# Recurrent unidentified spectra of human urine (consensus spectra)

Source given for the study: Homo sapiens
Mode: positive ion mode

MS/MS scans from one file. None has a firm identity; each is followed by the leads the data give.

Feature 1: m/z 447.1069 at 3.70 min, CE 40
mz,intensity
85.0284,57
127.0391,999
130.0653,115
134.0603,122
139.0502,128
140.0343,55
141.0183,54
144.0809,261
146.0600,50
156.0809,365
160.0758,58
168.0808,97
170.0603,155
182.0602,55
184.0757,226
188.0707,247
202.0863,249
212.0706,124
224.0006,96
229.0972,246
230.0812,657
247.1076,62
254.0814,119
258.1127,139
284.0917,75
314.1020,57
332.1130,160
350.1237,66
Tentative composition C17H23N2O10S+.
Fragment ions: 85.0284: C4H5O2+; 127.0391: C6H7O3+; 130.0653: C9H8N+; 134.0603: C8H8NO+; 139.0502: C6H7N2O2+; 140.0343: C6H6NO3+; 141.0183: C6H5O4+; 144.0809: C10H10N+; 146.0600: C9H8NO+; 156.0809: C11H10N+; 160.0758: C10H10NO+; 168.0808: C12H10N+; 170.0603: C11H8NO+; 182.0602: C12H8NO+; 184.0757: C12H10NO+; 188.0707: C11H10NO2+; 202.0863: C12H12NO2+; 212.0706: C13H10NO2+; 224.0006: C9H6NO4S+; 229.0972: C13H13N2O2+; 230.0812: C13H12NO3+; 247.1076: C13H15N2O3+ (loss of C4H8O7S); 254.0814: C15H12NO3+ (loss of C2H11NO7S); 258.1127: C15H16NO3+ (loss of C2H7NO7S); 284.0917: C16H14NO4+ (loss of CH9NO6S); 350.1237: C17H20NO7+ (loss of H3NO3S)

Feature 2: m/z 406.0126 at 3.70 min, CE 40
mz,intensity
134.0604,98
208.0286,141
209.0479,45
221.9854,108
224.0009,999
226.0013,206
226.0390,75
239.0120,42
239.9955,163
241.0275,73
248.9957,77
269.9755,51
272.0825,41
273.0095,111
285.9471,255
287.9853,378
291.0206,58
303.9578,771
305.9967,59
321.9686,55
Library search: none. Formula: undetermined.

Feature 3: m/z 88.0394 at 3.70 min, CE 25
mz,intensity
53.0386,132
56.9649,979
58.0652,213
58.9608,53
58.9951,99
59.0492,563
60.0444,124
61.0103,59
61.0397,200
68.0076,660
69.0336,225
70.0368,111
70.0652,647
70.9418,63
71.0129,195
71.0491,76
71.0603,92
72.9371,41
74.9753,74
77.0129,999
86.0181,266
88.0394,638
C3H6NO2+; most likely C3H5NO2 as [M+H]+. No structure assigned. Some main peaks are unassigned, so the spectrum may be mixed.

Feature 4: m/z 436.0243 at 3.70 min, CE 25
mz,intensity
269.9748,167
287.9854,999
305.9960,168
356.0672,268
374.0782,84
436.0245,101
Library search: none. Formula: undetermined. Mass differences fit SO3 to 356.0672.

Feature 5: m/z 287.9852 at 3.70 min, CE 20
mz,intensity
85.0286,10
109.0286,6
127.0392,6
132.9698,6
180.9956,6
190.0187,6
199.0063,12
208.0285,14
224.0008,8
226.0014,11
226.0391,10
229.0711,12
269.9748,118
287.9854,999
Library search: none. Formula: undetermined. Mass differences fit H2O to 269.9748, SO3 to 208.0285. Fragments with one fitting formula: 85.0286 C4H5O2+.

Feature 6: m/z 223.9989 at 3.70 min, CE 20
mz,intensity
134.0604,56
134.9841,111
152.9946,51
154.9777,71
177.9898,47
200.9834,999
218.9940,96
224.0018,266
Likely inorganic or metal-containing ion.

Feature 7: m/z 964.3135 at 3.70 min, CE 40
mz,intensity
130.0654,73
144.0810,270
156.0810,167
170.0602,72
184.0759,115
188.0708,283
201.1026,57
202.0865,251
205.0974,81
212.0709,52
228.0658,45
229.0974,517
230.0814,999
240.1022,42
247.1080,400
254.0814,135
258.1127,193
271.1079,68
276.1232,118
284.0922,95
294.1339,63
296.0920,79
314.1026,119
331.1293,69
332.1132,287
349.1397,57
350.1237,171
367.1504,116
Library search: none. Formula: undetermined. Fragments with one fitting formula: 156.0810 C11H10N+, 144.0810 C10H10N+, 130.0654 C9H8N+.

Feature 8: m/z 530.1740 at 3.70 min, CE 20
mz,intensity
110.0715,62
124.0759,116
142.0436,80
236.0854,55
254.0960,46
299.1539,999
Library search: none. Formula: undetermined. Fragments with one fitting formula: 124.0759 C7H10NO+, 110.0715 C5H8N3+.

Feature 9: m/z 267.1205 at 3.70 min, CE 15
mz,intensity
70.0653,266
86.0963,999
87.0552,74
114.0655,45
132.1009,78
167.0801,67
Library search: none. Ranked ion formulas (unconfirmed): C10H15N6O3+, score 0.45. Fragments with one fitting formula: 87.0552 C3H7N2O+, 86.0963 C5H12N+, 70.0653 C4H8N+. Commonly read as 86.0963 (leucine or isoleucine immonium), 70.0653 (proline immonium), though other structures fit.

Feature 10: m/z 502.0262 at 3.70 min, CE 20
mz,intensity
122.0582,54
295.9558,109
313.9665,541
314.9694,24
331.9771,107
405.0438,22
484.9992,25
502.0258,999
Likely inorganic or metal-containing ion.

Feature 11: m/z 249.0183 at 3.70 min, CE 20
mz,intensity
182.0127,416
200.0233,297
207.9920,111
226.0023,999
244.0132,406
Likely metal adduct ion.

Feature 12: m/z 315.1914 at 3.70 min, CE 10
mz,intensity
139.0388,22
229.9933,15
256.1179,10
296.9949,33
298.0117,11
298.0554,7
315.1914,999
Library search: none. Formula: undetermined. Mass differences fit C3H9N to 256.1179. Fragments with one fitting formula: 139.0388 C7H7O3+.

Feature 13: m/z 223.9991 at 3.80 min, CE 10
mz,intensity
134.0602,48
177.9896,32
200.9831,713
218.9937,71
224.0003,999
Likely inorganic or metal-containing ion.

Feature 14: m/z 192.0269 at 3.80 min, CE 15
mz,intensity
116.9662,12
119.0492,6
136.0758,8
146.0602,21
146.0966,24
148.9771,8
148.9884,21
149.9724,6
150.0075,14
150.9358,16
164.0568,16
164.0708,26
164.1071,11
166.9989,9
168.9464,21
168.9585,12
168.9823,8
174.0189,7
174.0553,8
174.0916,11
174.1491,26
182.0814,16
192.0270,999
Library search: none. Formula: undetermined.

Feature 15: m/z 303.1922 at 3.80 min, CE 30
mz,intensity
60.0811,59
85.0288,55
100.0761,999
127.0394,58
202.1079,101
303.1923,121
C14H27N2O5+; most likely C14H26N2O5 as [M+H]+. No structure assigned.
Fragment ions: 60.0811: C3H10N+; 85.0288: C4H5O2+; 100.0761: C5H10NO+; 127.0394: C6H7O3+ (loss of C8H20N2O2); 202.1079: C9H16NO4+ (loss of C5H11NO); 303.1923: C14H27N2O5+ precursor
Possible structures for C14H26N2O5 [M+H]+ (probability): CC(=O)NCCCCC(=O)OC(CC(=O)[O-])C[N+](C)(C)C (in silico) 19%; other 81%

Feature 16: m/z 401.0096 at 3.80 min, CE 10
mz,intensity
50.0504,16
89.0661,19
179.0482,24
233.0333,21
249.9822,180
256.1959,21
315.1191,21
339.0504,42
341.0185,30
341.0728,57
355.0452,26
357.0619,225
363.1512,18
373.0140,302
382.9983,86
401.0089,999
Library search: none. Formula: undetermined. Mass differences fit H2O to 382.9983, CO to 373.0140.

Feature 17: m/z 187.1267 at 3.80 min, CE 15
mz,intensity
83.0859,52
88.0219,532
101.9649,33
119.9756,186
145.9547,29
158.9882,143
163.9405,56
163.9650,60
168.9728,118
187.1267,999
Tentative composition C9H19N2S+. This spectrum alone may not be enough to confirm it.

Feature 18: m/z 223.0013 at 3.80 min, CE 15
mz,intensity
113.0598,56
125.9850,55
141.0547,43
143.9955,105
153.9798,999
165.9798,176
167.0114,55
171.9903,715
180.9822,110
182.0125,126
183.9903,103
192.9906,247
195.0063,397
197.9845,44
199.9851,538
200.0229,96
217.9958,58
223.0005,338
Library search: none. Formula: undetermined. Mass differences fit CO to 195.0063, CH2O to 192.9906.

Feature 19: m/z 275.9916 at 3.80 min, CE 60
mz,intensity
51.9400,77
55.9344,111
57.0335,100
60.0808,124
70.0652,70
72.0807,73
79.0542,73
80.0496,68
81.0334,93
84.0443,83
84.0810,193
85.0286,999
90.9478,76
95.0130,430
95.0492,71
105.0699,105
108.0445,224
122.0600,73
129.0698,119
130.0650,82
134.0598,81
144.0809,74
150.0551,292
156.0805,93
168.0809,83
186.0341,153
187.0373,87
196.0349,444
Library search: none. Formula: undetermined. Mass differences fit SO3 to 196.0349. Fragments with one fitting formula: 108.0445 C6H6NO+, 95.0492 C6H7O+, 95.0130 C5H3O2+, 85.0286 C4H5O2+, 84.0443 C4H6NO+, 81.0334 C5H5O+, 80.0496 C5H6N+, 72.0807 C4H10N+, 70.0652 C4H8N+, 60.0808 C3H10N+, 57.0335 C3H5O+. Commonly read as 85.0286 (the acylcarnitine marker), though other structures fit.
